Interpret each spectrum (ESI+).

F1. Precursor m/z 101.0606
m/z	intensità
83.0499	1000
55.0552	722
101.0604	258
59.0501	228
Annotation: Mass differences fit H2O to 83.0499, C2H2O to 59.0501, CH2O2 to 55.0552. Low-mass fragments fit 83.0499 C5H7O+, 59.0501 C3H7O+. No confident formula. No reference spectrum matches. RT = 7.5 min

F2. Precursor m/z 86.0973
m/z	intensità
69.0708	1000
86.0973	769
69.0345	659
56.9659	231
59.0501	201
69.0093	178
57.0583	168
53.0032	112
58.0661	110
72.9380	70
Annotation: Likely formula C5H11N ([M+H]+, ion C5H12N+). RT = 7.5 min

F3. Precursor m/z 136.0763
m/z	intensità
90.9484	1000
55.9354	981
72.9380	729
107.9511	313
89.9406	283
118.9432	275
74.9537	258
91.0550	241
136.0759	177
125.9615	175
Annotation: The ion is C8H10NO+. May be an in-source fragment. Much of the strong signal is not assigned to this ion. RT = 7.6 min

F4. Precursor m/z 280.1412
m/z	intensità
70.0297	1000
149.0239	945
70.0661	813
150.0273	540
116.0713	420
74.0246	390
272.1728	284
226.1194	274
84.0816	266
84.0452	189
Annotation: Low-mass fragments fit 116.0713 C5H10NO2+, 84.0816 C5H10N+, 84.0452 C4H6NO+, 74.0246 C2H4NO2+, 70.0661 C4H8N+, 70.0297 C3H4NO+. No confident formula. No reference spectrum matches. RT = 7.6 min

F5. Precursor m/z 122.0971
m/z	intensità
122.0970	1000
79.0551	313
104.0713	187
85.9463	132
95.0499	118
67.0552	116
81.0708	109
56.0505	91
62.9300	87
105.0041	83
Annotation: Ion formula probably C8H12N+. This spectrum alone may not be enough to confirm it. RT = 7.7 min

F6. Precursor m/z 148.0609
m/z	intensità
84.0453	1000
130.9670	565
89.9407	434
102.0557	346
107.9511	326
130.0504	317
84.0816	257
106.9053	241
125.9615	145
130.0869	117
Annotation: [M+H]+ of C5H9NO4: glutamic acid, NC(CCC(=O)O)C(=O)O. RT = 7.7 min

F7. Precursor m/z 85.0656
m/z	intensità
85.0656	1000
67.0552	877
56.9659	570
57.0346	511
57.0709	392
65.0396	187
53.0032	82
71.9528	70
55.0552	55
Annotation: Mass differences fit H2O to 67.0552, CO to 57.0709, C2H4 to 57.0346. Low-mass fragments fit 67.0552 C5H7+. No confident formula. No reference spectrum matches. RT = 7.7 min

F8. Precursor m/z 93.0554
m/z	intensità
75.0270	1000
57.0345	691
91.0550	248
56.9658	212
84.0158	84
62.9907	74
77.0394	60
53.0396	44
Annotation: Mass differences fit 2 H2O to 57.0345. No confident formula. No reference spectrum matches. RT = 7.7 min

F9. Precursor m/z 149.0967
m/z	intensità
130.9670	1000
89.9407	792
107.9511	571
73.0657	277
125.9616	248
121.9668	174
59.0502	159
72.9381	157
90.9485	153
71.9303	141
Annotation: Ion formula probably C10H13O+. This spectrum alone may not be enough to confirm it. Much of the strong signal is not assigned to this ion. RT = 7.8 min

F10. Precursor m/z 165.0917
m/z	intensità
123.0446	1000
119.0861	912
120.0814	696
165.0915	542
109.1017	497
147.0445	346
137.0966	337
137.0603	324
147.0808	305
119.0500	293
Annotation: Mass differences fit CO to 137.0966, C2H4 to 137.0603, C3H6 to 123.0446, CH2O2 to 119.0861. Low-mass fragments fit 137.0966 C9H13O+, 123.0446 C7H7O2+, 120.0814 C8H10N+, 119.0861 C9H11+, 109.1017 C8H13+. No confident formula. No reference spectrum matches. RT = 7.8 min

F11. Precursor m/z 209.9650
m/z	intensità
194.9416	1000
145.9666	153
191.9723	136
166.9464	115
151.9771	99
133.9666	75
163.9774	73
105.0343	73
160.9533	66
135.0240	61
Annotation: Reads as inorganic or metal-containing ion. RT = 7.8 min

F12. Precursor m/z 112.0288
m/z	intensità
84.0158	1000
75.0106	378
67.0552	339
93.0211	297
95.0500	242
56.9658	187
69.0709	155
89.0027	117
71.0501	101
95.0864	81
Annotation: No confident formula. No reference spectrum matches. RT = 7.8 min

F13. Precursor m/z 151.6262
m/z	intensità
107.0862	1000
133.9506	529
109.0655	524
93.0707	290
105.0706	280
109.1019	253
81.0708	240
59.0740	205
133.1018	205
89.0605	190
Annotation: No confident formula. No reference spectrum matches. RT = 7.8 min

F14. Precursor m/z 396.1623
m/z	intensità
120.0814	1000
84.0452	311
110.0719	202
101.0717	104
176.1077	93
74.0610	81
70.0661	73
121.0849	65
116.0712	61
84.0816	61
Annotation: Tentative formulas, best first: C14H26N3O10+, score 0.65. If right, neutral C14H25N3O10, [M+H]+. Assuming C14H26N3O10+: fragment formulas: 176.1077 C11H14NO+, 120.0814 C8H10N+, 116.0712 C5H10NO2+, 110.0719 C5H8N3+, 101.0717 C4H9N2O+, 84.0816 C5H10N+, 84.0452 C4H6NO+, 74.0610 C3H8NO+, 70.0661 C4H8N+. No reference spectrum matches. RT = 7.9 min

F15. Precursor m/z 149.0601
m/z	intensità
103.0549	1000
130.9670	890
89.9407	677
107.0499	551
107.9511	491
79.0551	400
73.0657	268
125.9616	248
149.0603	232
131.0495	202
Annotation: Likely formula C9H8O2 ([M+H]+, ion C9H9O2+). RT = 7.9 min

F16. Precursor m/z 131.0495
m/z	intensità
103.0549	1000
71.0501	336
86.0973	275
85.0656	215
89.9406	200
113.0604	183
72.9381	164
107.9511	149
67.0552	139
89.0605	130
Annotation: Mass differences fit CO to 103.0549. Low-mass fragments fit 103.0549 C8H7+, 67.0552 C5H7+. No confident formula. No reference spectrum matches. RT = 7.9 min

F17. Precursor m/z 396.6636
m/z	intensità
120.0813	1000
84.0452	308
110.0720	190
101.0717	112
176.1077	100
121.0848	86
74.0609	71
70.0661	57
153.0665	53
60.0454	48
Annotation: Low-mass fragments fit 153.0665 C7H9N2O2+, 120.0813 C8H10N+, 110.0720 C5H8N3+, 101.0717 C4H9N2O+, 84.0452 C4H6NO+, 74.0609 C3H8NO+, 70.0661 C4H8N+. No confident formula. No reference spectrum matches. RT = 7.9 min

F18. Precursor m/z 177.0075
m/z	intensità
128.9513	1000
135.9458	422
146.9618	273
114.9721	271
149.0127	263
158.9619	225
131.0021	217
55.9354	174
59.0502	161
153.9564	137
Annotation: Reads as inorganic or metal-containing ion. RT = 8.0 min

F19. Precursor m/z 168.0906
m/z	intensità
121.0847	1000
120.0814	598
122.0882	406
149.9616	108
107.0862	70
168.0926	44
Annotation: Low-mass fragments fit 120.0814 C8H10N+, 107.0862 C8H11+. No confident formula. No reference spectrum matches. RT = 8.0 min

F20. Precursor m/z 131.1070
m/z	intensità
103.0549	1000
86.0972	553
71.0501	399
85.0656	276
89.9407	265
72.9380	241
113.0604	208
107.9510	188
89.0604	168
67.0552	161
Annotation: Mass differences fit C3H6 to 89.0604, C2H6O to 85.0656. Low-mass fragments fit 89.0604 C4H9O2+, 86.0972 C5H12N+, 85.0656 C5H9O+, 71.0501 C4H7O+. No confident formula. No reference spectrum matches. RT = 8.0 min

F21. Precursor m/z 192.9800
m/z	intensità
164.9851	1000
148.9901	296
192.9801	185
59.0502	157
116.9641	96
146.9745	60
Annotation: Reads as iron adduct ion (FeC4H9O5+). RT = 8.0 min

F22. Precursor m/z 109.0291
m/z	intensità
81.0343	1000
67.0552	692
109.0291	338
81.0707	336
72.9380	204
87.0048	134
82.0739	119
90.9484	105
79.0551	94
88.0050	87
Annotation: The ion is C6H5O2+. RT = 8.1 min

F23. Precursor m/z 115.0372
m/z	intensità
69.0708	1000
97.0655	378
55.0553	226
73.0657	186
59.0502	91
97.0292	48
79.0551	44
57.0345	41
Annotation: No confident formula. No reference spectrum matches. RT = 8.1 min

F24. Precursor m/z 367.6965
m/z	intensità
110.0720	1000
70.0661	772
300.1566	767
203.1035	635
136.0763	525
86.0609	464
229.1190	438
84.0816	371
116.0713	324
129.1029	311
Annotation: Low-mass fragments fit 136.0763 C8H10NO+, 129.1029 C6H13N2O+, 116.0713 C5H10NO2+, 110.0720 C5H8N3+, 86.0609 C4H8NO+, 84.0816 C5H10N+, 70.0661 C4H8N+. No confident formula. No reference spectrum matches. RT = 8.2 min

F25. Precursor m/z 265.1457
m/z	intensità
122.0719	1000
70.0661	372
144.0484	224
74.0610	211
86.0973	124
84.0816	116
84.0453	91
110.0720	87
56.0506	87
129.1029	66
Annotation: Low-mass fragments fit 86.0973 C5H12N+, 84.0816 C5H10N+, 70.0661 C4H8N+. Tentative formulas, best first: C16H17N4+, score 0.23. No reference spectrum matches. RT = 8.2 min

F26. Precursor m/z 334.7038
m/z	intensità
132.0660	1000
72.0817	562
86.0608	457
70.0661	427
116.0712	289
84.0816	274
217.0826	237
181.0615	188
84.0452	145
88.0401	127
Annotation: Low-mass fragments fit 132.0660 C5H10NO3+, 116.0712 C5H10NO2+, 88.0401 C3H6NO2+, 86.0608 C4H8NO+, 84.0816 C5H10N+, 84.0452 C4H6NO+, 72.0817 C4H10N+, 70.0661 C4H8N+. No confident formula. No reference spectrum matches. RT = 8.2 min

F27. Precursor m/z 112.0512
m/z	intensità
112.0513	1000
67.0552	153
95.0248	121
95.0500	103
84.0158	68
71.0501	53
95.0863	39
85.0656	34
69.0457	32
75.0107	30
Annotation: Likely formula C4H5N3O ([M+H]+, ion C4H6N3O+). RT = 8.3 min

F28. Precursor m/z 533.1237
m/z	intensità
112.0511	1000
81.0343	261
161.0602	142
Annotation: Ion formula probably C18H26N6O9PS+. RT = 8.3 min.
Possible structures for C18H25N6O9PS [M+H]+ (probability): Nc1ccn(C2CC(O)C(COP(O)(=S)OC3CC(n4ccc(N)nc4=O)OC3CO)O2)c(=O)n1, p=0.43 | none of these, p=0.57
Fragment ions: 81.0343 C5H5O+ | 112.0511 C4H6N3O+

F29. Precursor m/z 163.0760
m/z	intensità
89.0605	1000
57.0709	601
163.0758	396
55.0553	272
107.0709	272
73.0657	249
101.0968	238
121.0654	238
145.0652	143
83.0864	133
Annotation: The ion is C10H11O2+. RT = 8.3 min

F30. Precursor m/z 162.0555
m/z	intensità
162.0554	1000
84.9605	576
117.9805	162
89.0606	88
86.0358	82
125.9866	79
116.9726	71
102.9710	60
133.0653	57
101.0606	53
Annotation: Ion formula probably C9H8NO2+. This scan alone may not settle the call. RT = 8.4 min

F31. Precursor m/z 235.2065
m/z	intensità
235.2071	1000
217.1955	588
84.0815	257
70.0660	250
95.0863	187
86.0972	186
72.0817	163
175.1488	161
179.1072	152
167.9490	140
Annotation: Mass differences fit H2O to 217.1955. Low-mass fragments fit 95.0863 C7H11+. No confident formula. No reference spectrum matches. RT = 8.4 min

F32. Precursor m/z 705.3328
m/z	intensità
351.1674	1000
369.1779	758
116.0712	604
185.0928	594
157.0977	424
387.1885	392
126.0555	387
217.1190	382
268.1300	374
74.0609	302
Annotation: Low-mass fragments fit 126.0555 C6H8NO2+, 116.0712 C5H10NO2+, 74.0609 C3H8NO+. No confident formula. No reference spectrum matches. RT = 8.4 min

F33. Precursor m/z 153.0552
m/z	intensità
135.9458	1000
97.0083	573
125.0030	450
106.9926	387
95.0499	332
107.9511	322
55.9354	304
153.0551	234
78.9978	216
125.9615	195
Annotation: The ion is C8H9O3+. Another ion of the same compound would help confirm this. Much of the strong signal is not assigned to this ion. RT = 8.5 min

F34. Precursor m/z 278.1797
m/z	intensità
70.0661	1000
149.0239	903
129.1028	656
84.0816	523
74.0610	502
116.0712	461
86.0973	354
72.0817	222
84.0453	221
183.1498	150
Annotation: Low-mass fragments fit 116.0712 C5H10NO2+, 86.0973 C5H12N+, 84.0816 C5H10N+, 74.0610 C3H8NO+, 72.0817 C4H10N+, 70.0661 C4H8N+. No confident formula. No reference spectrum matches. RT = 8.5 min

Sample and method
Sample origin: Mus musculus
MS platform: Q-Exactive
Study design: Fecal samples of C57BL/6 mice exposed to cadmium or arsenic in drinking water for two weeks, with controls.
Sample: material: feces; medium: drinking water; strain: C57BL/6; method: nanoLC Q-Exactive positive DDA; time: 2 weeks exposure
Title: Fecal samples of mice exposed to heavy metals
